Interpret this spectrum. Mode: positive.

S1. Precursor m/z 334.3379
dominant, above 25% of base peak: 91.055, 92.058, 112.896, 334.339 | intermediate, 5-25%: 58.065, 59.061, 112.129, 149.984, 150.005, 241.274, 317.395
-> Best ion formula, uncertain: C23H42N+. What was isolated is the M+2 isotope of that ion. Retention 155 s. Collision energy 35.

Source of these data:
Organism: Vibrio cholerae
MS platform: Thermo Fusion Orbitrap
Study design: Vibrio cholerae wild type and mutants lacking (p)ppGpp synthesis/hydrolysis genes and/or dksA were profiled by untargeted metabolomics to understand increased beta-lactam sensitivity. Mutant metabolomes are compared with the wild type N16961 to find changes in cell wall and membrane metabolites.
Method: hilic pos
Material: bacterial cells
Strain: N16961 background
Sample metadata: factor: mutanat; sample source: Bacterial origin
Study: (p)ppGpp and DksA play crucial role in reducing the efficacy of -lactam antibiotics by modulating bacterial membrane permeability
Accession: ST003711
